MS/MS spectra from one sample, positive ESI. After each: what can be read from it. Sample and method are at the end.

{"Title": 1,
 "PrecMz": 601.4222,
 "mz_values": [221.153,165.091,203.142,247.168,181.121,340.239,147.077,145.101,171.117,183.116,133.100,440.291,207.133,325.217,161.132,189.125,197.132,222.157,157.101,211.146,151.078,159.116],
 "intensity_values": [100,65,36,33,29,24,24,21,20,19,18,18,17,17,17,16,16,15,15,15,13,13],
 "ion": ["C14H21O2+","C10H13O2+","C14H19O+","C16H23O2+","C11H17O2+","","","C11H13+","C13H15+","C14H15+","C10H13+","","","C22H29O2+","C12H17+","","C15H17+","","C12H13+","C16H19+","","C12H15+"]}
ID: Tentative composition C40H57O4+. Estimated probability 0.79. It comes off at 11.0 min.

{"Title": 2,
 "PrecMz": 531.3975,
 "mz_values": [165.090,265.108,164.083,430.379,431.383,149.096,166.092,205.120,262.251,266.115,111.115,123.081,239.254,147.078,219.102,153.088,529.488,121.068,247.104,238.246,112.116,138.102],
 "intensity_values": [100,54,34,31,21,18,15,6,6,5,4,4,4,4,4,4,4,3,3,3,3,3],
 "ion": ["C10H13O2+","C14H17O5+","","","C29H51O2+","C10H13O+","","C13H17O2+","","","C8H15+","C8H11O+","","","C13H15O3+","","","","","","",""]}
ID: [M+H]+ of C33H54O5; probably vitamin e succinate, Cc1c(C)c2c(c(C)c1OC(=O)CCC(=O)O)CCC(C)(CCCC(C)CCCC(C)CCCC(C)C)O2 or a near isomer. Likely class: Prenol lipids. Estimated probability 0.89. It comes off at 13.8 min.
Structure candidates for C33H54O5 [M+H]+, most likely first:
vitamin e succinate, Cc1c(C)c2c(c(C)c1OC(=O)CCC(=O)O)CCC(C)(CCCC(C)CCCC(C)CCCC(C)C)O2 89%
not listed 11%

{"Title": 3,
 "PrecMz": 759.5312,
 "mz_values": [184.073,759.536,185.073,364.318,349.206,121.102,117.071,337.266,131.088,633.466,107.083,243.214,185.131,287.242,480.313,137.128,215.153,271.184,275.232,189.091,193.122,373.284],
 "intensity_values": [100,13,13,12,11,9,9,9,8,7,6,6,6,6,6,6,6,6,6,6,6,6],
 "ion": ["C5H15NO4P+","precursor","","C23H42NO2+","","C9H13+","C9H9+","","","","C3H11N2O2+","","C14H17+","","","","C14H19N2+","","C14H31N2O3+","C12H13O2+","C12H17O2+",""]}
ID: A weak lead: PC 32:4;O, C40H72NO9P, [M+NH4]+. Estimated probability 0.64. It comes off at 13.5 min.

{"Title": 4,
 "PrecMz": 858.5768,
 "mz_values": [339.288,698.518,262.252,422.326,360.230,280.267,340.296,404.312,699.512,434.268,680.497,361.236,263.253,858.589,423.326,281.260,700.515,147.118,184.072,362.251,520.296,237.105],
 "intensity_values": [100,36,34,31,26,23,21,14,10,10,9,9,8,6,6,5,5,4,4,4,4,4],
 "ion": ["C21H39O3+","","C18H32N+","C25H44NO4+","","","","","","","","","","precursor","","","","C11H15+","C5H15NO4P+","","",""]}
ID: [M+H]+ of C46H84NO11P; a weak lead is CCCCCCCCC=CCCCCCCCC(=O)OCC(COP(=O)(O)OCCNC(=O)CCCC(=O)O)OC(=O)CCCCCCCC=CCCCCCCCC or something close to it. This scan alone may not settle the call. Estimated probability 0.51. It comes off at 11.7 min.
Structure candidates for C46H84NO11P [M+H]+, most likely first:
CCCCCCCCC=CCCCCCCCC(=O)OCC(COP(=O)(O)OCCNC(=O)CCCC(=O)O)OC(=O)CCCCCCCC=CCCCCCCCC 51%
not listed 49%

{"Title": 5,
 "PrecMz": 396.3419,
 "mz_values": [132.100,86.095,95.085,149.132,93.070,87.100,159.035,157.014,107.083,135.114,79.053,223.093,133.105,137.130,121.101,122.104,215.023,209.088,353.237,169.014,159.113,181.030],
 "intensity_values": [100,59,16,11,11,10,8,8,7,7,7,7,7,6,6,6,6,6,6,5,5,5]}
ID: C24H46NO3+; most likely C24H45NO3 as [M+H]+. No structure assigned. Much of the strong signal is not assigned to this ion. It comes off at 10.1 min.

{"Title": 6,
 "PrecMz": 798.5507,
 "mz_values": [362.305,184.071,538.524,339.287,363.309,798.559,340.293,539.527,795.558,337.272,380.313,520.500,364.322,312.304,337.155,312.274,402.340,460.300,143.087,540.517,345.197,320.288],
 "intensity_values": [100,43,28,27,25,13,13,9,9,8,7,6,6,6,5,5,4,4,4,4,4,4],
 "ion": ["C23H40NO2+","C5H15NO4P+","","C21H39O3+","","","","","","C21H37O3+","C23H42NO3+","","C23H42NO2+","","","","C26H44NO2+","C20H47NO8P+","C11H11+","C37H66NO+","",""]}
ID: A weak lead: PI-Cer 34:0;O3, C40H80NO12P, [M+H]+. Estimated probability 0.68. It comes off at 12.0 min.

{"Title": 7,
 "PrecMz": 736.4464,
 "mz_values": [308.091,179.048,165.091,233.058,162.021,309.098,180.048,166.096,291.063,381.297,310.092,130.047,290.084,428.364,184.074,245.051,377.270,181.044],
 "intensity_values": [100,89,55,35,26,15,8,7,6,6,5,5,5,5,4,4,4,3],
 "ion": ["","","C10H13O2+","","C5H8NO3S+","","","","","","","","","","","","",""]}
ID: C39H66N3O8S+; most likely C39H65N3O8S as [M+H]+. No structure assigned. Estimated probability 0.89. It comes off at 9.7 min.

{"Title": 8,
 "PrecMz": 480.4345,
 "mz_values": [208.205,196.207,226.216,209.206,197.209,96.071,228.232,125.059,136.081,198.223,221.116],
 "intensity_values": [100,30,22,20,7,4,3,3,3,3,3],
 "ion": ["C14H26N+","C13H26N+","C14H28NO+","","","","","","","",""]}
ID: A weak lead: Cer 30:2;O2, C30H57NO3, [M+H]+. Estimated probability 0.51. It comes off at 12.2 min.

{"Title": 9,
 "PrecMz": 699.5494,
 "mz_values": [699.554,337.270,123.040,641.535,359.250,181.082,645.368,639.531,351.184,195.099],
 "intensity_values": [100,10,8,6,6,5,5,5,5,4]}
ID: Tentative composition C44H75O6+. This ion alone may not settle the call. It comes off at 15.2 min.

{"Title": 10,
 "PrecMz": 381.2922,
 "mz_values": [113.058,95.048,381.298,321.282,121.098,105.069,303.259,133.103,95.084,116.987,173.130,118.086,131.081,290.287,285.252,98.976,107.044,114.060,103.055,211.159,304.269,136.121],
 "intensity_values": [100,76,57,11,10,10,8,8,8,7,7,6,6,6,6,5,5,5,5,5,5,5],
 "ion": ["","","precursor","C21H37O2+ (loss of H5NaO2)","","","","C10H13+","","","","","","","","","","","C8H7+","","",""]}
ID: Tentative composition C21H42NaO4+. Estimated probability 0.69. It comes off at 9.8 min.

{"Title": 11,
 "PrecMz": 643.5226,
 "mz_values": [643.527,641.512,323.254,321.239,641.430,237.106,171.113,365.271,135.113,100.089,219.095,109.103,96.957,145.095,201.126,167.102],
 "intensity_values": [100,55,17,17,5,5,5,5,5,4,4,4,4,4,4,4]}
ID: Tentative composition C39H72NaO5+. It comes off at 14.2 min.

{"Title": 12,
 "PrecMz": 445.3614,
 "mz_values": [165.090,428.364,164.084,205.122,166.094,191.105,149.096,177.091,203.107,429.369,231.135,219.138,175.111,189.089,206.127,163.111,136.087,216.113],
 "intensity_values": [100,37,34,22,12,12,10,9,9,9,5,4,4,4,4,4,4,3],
 "ion": ["C10H13O2+","","","C13H17O2+","","C12H15O2+","C10H13O+","C11H13O2+","C13H15O2+","","C15H19O2+","C14H19O2+","C12H15O+","","","","",""]}
ID: C29H49O3+; most likely C29H48O3 as [M+H]+. No structure assigned. Likely class: Prenol lipids. Estimated probability 0.86. It comes off at 11.2 min.
Structure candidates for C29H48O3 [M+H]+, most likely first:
Cc1c(C)c2c(c(C)c1O)CC(=O)C(C)(CCCC(C)CCCC(C)CCCC(C)C)O2 17%
Cc1c(C)c2c(c(C)c1O)CCC(C)(CCCC(C)CCCC(C)CCCC1(C)CO1)O2 (in silico) 6%
not listed 77%

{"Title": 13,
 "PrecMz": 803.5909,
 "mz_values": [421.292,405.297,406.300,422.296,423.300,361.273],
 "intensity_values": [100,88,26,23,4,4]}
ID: Tentative composition C50H79N2O6+. This ion alone may not settle the call. Estimated probability 0.65. It comes off at 10.4 min.

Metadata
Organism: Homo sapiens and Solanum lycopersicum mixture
Instrument: maXis
Material: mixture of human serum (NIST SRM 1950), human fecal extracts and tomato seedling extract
Serum percent: 0
Extract: 70/30 methanol/water, SPE Oasis HLB
Data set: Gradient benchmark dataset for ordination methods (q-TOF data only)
